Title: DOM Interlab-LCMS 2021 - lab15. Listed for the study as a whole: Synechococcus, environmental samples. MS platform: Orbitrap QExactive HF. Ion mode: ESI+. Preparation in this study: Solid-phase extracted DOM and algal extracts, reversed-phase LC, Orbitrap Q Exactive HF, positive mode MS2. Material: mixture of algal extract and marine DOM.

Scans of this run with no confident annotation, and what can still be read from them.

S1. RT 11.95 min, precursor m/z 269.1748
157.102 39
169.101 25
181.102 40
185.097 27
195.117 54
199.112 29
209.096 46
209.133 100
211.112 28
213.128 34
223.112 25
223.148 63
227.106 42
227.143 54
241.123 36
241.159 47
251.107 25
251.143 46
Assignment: Ion formula C15H25O4+; adduct and structure open. This ion alone may not settle the call.

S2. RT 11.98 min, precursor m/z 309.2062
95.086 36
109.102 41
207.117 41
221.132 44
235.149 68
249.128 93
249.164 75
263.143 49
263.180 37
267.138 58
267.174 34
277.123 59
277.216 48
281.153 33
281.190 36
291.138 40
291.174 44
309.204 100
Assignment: Best ion formula, uncertain: C18H29O4+. This ion alone may not settle the call.

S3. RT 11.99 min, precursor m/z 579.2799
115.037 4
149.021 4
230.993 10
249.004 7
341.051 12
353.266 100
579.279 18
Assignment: Likely the lipid SQMG 16:0 (C25H48O11S, [M+Na]+). Confidence 0.88.
Annotated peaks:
- 579.279 C25H48NaO11S+ precursor
- 353.266 C19H38NaO4+
- 341.051 C9H18NaO10S+
- 115.037 C3H8NaO3+

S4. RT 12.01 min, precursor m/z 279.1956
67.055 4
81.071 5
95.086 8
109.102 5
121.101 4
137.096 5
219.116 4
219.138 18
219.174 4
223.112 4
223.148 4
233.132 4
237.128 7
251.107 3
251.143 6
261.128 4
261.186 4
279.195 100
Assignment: Best ion formula, uncertain: C17H27O3+. Confidence 0.88.
Annotated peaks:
- 279.195 C17H27O3+ precursor
- 261.186 C17H25O2+ (loss of H2O)
- 219.174 C15H23O+ (loss of C2H4O2)
- 219.138 C14H19O2+ (loss of C3H8O)
- 137.096 C9H13O+
- 121.101 C9H13+
- 109.102 C8H13+
- 95.086 C7H11+
- 81.071 C6H9+
- 67.055 C5H7+

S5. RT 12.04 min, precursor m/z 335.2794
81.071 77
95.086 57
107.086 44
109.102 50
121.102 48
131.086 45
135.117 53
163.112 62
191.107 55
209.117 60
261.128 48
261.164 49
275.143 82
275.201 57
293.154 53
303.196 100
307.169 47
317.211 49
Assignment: Best ion formula, uncertain: C18H39O5+. The call may need more than this one scan.

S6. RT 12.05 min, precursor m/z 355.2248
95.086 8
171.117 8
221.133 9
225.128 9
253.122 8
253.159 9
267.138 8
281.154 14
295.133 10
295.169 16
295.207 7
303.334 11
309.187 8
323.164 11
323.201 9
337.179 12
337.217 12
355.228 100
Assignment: Likely metal adduct ion. Confidence 0.54.

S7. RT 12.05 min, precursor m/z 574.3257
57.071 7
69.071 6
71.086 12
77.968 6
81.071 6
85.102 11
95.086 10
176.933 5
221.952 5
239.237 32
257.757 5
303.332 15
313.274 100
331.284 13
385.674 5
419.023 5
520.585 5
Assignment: Tentatively the lipid SQMG 16:0 (C25H48O11S, [M+NH4]+). Confidence 0.56.
Annotated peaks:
- 331.284 C19H39O4+
- 313.274 C19H37O3+
- 239.237 C16H31O+
- 95.086 C7H11+
- 85.102 C6H13+
- 81.071 C6H9+
- 71.086 C5H11+
- 69.071 C5H9+
- 57.071 C4H9+

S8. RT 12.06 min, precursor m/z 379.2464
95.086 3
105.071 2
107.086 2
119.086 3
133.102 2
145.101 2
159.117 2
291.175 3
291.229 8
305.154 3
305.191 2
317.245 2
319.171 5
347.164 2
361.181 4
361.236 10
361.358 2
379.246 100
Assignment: Best ion formula, uncertain: C20H36NaO5+. This scan alone may not settle the call. Confidence 0.81.
Annotated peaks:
- 379.246 C20H36NaO5+ precursor
- 361.236 C20H34NaO4+ (loss of H2O)
- 317.245 C19H34NaO2+ (loss of CH2O3)
- 291.229 C17H32NaO2+ (loss of C3H4O3)
- 159.117 C12H15+
- 145.101 C11H13+
- 133.102 C10H13+
- 119.086 C9H11+
- 107.086 C8H11+
- 105.071 C8H9+
- 95.086 C7H11+

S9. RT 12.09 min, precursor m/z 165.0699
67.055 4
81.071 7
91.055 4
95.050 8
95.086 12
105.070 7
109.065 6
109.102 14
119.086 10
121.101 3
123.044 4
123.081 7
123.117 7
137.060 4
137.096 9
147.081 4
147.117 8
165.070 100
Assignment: Formula: undetermined. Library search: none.

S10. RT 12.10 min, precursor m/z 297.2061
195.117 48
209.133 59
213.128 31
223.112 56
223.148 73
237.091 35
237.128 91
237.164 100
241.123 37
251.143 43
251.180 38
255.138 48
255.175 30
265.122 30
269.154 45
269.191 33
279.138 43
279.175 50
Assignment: Ion formula C17H29O4+; adduct and structure open. This ion alone may not settle the call.

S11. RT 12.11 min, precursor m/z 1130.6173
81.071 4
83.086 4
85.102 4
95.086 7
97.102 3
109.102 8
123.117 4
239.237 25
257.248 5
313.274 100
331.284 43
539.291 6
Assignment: Tentatively the lipid SQMG 16:0 (C25H48O11S, [2M+NH4]+). This ion alone may not settle the call. Confidence 0.54.
Annotated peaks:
- 331.284 C19H39O4+
- 313.274 C19H37O3+
- 257.248 C16H33O2+
- 239.237 C16H31O+
- 123.117 C9H15+
- 109.102 C8H13+
- 95.086 C7H11+
- 85.102 C6H13+
- 83.086 C6H11+
- 81.071 C6H9+

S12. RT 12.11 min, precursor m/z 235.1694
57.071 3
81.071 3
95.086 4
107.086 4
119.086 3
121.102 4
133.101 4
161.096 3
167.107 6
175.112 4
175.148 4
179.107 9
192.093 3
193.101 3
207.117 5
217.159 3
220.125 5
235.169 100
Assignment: C15H23O2+; most likely C15H22O2 as [M+H]+. No structure assigned. Confidence 0.84.
Annotated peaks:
- 235.169 C15H23O2+ precursor
- 217.159 C15H21O+ (loss of H2O)
- 179.107 C11H15O2+ (loss of C4H8)
- 175.148 C13H19+ (loss of C2H4O2)
- 175.112 C12H15O+ (loss of C3H8O)
- 167.107 C10H15O2+ (loss of C5H8)
- 161.096 C11H13O+ (loss of C4H10O)
- 133.101 C10H13+
- 121.102 C9H13+
- 119.086 C9H11+
- 107.086 C8H11+
- 95.086 C7H11+
- 81.071 C6H9+
- 57.071 C4H9+
Ranked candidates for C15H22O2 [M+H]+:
- Valerenic acid, CC(=CC1CCC(C)C2CCC(C)=C12)C(=O)O, p=0.45
- Zizanoic acid, C=C1C2CCC(C(=O)O)C23CCC(C3)C1(C)C, p=0.06
- CC1CCC2C(C(=O)O)=CC3CC(C)(C)CC132, p=0.05
- none of these, p=0.44

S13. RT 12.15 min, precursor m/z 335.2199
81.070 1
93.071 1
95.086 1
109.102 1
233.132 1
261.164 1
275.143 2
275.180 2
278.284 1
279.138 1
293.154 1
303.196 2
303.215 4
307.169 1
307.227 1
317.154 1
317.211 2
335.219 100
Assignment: Neutral losses: H2O to 317.211, CH4O to 303.196. By mass alone: 109.102 C8H13+, 95.086 C7H11+, 93.071 C7H9+, 81.070 C6H9+. Formula: undetermined. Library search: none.

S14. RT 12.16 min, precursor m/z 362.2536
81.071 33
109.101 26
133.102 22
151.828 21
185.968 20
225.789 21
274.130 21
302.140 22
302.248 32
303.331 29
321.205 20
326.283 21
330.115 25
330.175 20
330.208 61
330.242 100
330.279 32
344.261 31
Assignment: By mass alone: 133.102 C10H13+, 109.101 C8H13+, 81.071 C6H9+. Formula: undetermined. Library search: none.

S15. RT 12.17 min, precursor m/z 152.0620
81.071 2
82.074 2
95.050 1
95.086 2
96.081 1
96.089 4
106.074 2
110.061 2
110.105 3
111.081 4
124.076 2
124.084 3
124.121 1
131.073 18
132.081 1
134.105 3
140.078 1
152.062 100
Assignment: Formula: undetermined. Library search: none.

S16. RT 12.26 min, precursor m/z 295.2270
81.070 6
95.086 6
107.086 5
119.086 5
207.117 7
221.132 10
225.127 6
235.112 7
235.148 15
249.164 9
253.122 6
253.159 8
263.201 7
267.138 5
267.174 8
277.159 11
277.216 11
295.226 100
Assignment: Ion formula C18H31O3+; adduct and structure open. This scan alone may not settle the call.

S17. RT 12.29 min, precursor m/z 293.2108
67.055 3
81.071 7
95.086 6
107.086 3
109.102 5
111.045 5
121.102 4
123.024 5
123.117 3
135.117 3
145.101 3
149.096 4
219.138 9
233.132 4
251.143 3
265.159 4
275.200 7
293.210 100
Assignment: Neutral losses: H2O to 275.200. By mass alone: 149.096 C10H13O+, 145.101 C11H13+, 135.117 C10H15+, 123.117 C9H15+, 121.102 C9H13+, 111.045 C6H7O2+, 109.102 C8H13+, 107.086 C8H11+, 95.086 C7H11+. Formula: undetermined. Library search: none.

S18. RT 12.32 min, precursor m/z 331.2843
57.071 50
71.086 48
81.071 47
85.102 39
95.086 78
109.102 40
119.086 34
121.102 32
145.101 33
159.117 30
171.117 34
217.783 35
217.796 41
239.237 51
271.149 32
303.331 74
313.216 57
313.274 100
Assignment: Likely the lipid MG 16:0 (C19H38O4, [M+H]+). Confidence 0.86.
Annotated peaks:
- 313.274 C19H37O3+ (loss of H2O)
- 239.237 C16H31O+ (loss of C3H8O3)
- 159.117 C12H15+
- 145.101 C11H13+
- 121.102 C9H13+
- 119.086 C9H11+
- 109.102 C8H13+
- 95.086 C7H11+
- 85.102 C6H13+
- 81.071 C6H9+
- 71.086 C5H11+
- 57.071 C4H9+

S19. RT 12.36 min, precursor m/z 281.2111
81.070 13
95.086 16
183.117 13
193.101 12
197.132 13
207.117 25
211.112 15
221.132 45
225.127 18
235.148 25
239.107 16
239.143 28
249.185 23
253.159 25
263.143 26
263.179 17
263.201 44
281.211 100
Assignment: Ion formula C17H29O3+; adduct and structure open.

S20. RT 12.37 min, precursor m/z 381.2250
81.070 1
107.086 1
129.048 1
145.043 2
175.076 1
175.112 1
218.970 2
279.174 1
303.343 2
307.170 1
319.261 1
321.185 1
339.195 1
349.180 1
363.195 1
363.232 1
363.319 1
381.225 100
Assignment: Best ion formula, uncertain: C19H34NaO6+. This ion alone may not settle the call.

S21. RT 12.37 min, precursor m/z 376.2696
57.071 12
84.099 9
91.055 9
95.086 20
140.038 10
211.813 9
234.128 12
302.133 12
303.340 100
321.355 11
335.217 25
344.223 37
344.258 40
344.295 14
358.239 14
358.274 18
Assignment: By mass alone: 95.086 C7H11+, 91.055 C7H7+. Formula: undetermined. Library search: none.

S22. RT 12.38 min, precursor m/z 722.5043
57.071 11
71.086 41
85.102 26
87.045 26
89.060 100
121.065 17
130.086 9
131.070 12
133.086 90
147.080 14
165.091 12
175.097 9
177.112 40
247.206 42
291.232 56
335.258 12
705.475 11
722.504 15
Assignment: [M+NH4]+ of C37H68O12; a weak lead is CCCCCCCCCc1ccc(OCCOCCOCCOCCOCCOCCOCCOCCOCCOCCOCCO)cc1 or something close to it. Likely class: Phenol ethers. Confidence 0.52.
Annotated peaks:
- 722.504 C37H72NO12+ precursor
- 335.258 C21H35O3+
- 291.232 C19H31O2+
- 247.206 C17H27O+
- 177.112 C8H17O4+
- 175.097 C8H15O4+
- 165.091 C10H13O2+
- 147.080 C10H11O+
- 133.086 C6H13O3+
- 131.070 C6H11O3+
- 121.065 C8H9O+
- 89.060 C4H9O2+
- 87.045 C4H7O2+
- 85.102 C6H13+
- 71.086 C5H11+
- 57.071 C4H9+
Ranked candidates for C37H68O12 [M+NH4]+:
- CCCCCCCCCc1ccc(OCCOCCOCCOCCOCCOCCOCCOCCOCCOCCOCCO)cc1, p=0.37
- CCCCCCC(C)(C)c1ccc(OCCOCCOCCOCCOCCOCCOCCOCCOCCOCCOCCO)cc1, p=0.11
- CCC(C)CCC(CC)c1ccc(OCCOCCOCCOCCOCCOCCOCCOCCOCCOCCOCCO)cc1, p=0.06
- none of these, p=0.46

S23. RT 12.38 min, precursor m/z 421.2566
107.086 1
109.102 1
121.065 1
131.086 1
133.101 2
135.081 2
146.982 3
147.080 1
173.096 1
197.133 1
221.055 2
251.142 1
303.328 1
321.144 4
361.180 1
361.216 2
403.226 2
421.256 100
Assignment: By mass alone: 147.080 C10H11O+, 135.081 C9H11O+, 133.101 C10H13+, 131.086 C10H11+, 121.065 C8H9O+, 109.102 C8H13+, 107.086 C8H11+. Formula: undetermined. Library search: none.

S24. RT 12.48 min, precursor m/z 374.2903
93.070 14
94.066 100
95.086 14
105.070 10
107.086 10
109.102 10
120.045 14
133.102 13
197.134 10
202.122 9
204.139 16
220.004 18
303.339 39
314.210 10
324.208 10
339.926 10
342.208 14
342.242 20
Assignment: Best ion formula, uncertain: C20H40NO5+. This ion alone may not settle the call. Confidence 0.79.
Annotated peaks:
- 204.139 C13H18NO+
- 202.122 C13H16NO+
- 197.134 C15H17+
- 133.102 C10H13+
- 109.102 C8H13+
- 107.086 C8H11+
- 105.070 C8H9+
- 95.086 C7H11+
- 93.070 C7H9+

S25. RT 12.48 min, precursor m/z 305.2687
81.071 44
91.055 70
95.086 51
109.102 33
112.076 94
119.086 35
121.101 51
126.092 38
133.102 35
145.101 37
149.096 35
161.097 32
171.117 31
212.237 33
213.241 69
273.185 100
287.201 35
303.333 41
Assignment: By mass alone: 95.086 C7H11+, 91.055 C7H7+, 81.071 C6H9+. Possible markers: 91.055 (benzyl or tropylium). Formula: undetermined. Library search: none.
